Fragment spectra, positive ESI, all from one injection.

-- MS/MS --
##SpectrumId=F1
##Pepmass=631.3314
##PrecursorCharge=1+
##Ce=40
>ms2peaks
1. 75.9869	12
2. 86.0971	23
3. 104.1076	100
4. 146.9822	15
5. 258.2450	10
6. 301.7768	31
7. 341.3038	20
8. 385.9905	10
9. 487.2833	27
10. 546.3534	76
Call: Fragments with one fitting formula: 104.1076 C5H14NO+, 86.0971 C5H12N+. Commonly read as 104.1076 (choline), 86.0971 (leucine or isoleucine immonium), though other structures fit. No formula scored well. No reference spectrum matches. Retention time: 2.3 min.

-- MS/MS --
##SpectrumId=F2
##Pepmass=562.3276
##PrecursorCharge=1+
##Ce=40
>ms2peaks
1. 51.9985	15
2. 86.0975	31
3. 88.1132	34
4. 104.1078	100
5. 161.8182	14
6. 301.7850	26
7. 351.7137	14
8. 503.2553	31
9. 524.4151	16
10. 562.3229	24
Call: Main product ions: 104.1078 C5H14NO+, 88.1132 C5H14N+, 86.0975 C5H12N+. Tentatively the lipid LPC 18:0 (C26H54NO7P, [M+K]+). Retention time: 2.3 min.

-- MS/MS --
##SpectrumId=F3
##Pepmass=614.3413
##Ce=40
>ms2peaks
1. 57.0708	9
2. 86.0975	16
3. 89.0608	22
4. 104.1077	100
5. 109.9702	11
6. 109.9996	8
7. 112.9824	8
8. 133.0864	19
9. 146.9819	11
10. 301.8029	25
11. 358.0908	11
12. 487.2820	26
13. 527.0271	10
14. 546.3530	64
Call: Fragments with one fitting formula: 133.0864 C6H13O3+, 104.1077 C5H14NO+, 89.0608 C4H9O2+. Commonly read as 133.0864 (polyethylene glycol unit), 104.1077 (choline), 89.0608 (polyethylene glycol unit), though other structures fit. No formula scored well. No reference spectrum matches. Retention time: 2.3 min.

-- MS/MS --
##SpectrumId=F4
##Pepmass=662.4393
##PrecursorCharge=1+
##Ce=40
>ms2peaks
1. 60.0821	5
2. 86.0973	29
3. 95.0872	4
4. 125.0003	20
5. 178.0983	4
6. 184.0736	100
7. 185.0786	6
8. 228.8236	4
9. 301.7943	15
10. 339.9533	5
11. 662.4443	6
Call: Peaks explained: 184.0736 C5H15NO4P+, 125.0003 C2H6O4P+, 86.0973 C5H12N+, 60.0821 C3H10N+. Likely the lipid PS O-28:2 (C34H64NO9P, [M+H]+). Retention time: 2.2 min.

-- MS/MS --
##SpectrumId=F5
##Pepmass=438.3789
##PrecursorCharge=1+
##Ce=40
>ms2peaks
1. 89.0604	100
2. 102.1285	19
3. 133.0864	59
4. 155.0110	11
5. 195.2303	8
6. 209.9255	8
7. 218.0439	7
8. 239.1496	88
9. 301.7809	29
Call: Ion C23H52NO6+, likely [M+NH4]+ of C23H48O6; structure open. Likely class: Organooxygen compounds. Retention time: 2.3 min.
Chance of each structure for C23H48O6 [M+NH4]+: 2-[2-[2-[2-(2-tridecoxyethoxy)ethoxy]ethoxy]ethoxy]ethanol, CCCCCCCCCCCCCOCCOCCOCCOCCOCCO: 13%; CCCCCCCCCCCC(C)OCCOCCOCCOCCOCCO (in silico): 8%; CCCCCCCC(CCCCC)OCCOCCOCCOCCOCCO: 3%; not listed: 76%

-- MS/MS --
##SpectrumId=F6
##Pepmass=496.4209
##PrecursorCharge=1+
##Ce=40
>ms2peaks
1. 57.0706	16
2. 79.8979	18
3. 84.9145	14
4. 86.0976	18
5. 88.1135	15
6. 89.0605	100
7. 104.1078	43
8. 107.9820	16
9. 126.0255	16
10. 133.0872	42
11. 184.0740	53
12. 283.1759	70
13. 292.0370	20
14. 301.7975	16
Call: Fragments with one fitting formula: 133.0872 C6H13O3+, 104.1078 C5H14NO+, 89.0605 C4H9O2+. Commonly read as 133.0872 (polyethylene glycol unit), 104.1078 (choline), 89.0605 (polyethylene glycol unit), though other structures fit. No formula scored well. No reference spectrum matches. Retention time: 2.3 min.

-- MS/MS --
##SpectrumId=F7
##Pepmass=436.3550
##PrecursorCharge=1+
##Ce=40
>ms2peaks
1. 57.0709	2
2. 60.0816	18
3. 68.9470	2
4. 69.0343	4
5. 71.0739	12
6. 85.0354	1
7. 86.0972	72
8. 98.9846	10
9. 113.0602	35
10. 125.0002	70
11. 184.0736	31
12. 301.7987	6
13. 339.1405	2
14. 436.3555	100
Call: Assigned ions: 184.0736 C5H15NO4P+, 125.0002 C2H6O4P+, 86.0972 C5H12N+, 60.0816 C3H10N+. [M+H]+ of C23H50NO4P; a weak lead is 2-[hydroxy(octadecoxy)phosphoryl]oxyethyl-trimethylazanium, CCCCCCCCCCCCCCCCCCOP(=O)([O-])OCC[N+](C)(C)C or something close to it. Likely class: Organonitrogen compounds. Retention time: 2.2 min.
Chance of each structure: 2-[hydroxy(octadecoxy)phosphoryl]oxyethyl-trimethylazanium, CCCCCCCCCCCCCCCCCCOP(=O)([O-])OCC[N+](C)(C)C as [M+H]+: 69%; CCCCCCCCCCCCCCCCC(C)OP(=O)(O)OCC[N+](C)(C)C as [M+H]+: 3%; not listed: 28%

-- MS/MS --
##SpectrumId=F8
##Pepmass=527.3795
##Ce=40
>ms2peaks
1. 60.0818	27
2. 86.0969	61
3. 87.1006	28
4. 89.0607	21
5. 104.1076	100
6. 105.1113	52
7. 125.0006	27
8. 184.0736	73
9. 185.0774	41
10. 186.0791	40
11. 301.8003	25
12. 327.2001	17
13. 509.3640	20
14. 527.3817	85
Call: Fragments with one fitting formula: 104.1076 C5H14NO+, 89.0607 C4H9O2+, 86.0969 C5H12N+. Commonly read as 104.1076 (choline), 89.0607 (polyethylene glycol unit), though other structures fit. No formula scored well. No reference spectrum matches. Retention time: 2.3 min.

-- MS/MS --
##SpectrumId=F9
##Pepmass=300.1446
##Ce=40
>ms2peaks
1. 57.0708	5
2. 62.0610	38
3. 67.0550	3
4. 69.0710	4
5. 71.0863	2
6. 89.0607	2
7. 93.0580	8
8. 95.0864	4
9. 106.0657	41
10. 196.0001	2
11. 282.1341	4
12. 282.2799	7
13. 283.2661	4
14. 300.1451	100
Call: Best ion formula, uncertain: C14H22NO6+. The call may need more than this one scan. The spectrum may be mixed. Retention time: 2.3 min.

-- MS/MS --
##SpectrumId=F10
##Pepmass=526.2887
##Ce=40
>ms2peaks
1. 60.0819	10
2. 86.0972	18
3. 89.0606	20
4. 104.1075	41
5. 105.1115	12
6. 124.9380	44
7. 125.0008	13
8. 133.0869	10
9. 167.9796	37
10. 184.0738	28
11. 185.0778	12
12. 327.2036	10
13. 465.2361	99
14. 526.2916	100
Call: Fragments with one fitting formula: 104.1075 C5H14NO+, 89.0606 C4H9O2+, 86.0972 C5H12N+. Commonly read as 104.1075 (choline), 89.0606 (polyethylene glycol unit), though other structures fit. No formula scored well. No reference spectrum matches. The spectrum may be mixed. Retention time: 2.3 min.

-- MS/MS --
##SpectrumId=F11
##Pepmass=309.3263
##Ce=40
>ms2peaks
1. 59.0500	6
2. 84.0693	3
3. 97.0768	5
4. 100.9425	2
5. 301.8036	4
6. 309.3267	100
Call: Best ion formula, uncertain: C20H41N2+. Retention time: 2.3 min.

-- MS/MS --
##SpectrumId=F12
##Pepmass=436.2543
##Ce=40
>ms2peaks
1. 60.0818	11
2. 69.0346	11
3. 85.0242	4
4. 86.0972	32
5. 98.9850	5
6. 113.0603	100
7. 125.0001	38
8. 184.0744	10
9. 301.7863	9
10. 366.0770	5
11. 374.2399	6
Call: The ion is C20H38NO9+. Likely class: Carboxylic acids and derivatives. This scan alone may not settle the call. The spectrum may be mixed. Retention time: 2.3 min.

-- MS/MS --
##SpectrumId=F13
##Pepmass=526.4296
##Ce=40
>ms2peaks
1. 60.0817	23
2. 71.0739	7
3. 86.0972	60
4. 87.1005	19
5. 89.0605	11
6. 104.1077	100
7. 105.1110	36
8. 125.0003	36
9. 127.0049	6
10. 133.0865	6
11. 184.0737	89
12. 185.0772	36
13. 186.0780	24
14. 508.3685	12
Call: Fragments with one fitting formula: 104.1077 C5H14NO+, 86.0972 C5H12N+, 60.0817 C3H10N+. Commonly read as 104.1077 (choline), though other structures fit. No formula scored well. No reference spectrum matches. The spectrum may be mixed. Retention time: 2.3 min.

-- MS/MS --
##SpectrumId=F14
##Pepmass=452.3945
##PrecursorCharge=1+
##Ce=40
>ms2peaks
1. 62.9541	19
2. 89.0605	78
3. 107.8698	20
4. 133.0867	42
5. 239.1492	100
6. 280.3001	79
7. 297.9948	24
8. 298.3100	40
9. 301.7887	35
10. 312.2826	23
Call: Best ion formula, uncertain: C24H54NO6+. The spectrum may be mixed. Retention time: 2.3 min.

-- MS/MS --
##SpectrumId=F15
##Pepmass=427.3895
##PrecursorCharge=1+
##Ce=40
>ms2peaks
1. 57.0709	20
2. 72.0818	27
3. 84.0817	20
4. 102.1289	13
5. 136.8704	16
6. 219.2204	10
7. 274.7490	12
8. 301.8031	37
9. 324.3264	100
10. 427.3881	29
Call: Main product ions: 72.0818 C4H10N+, 57.0709 C4H9+. Best ion formula, uncertain: C25H51N2O3+. Retention time: 2.2 min.

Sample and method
Source: Homo sapiens
Acquired on: Thermo Q Exactive HF hybrid Orbitrap
Treatment: mock infection (DMEM only)
Material: A549 cells
Time: 4 days
Strain: A549
Title: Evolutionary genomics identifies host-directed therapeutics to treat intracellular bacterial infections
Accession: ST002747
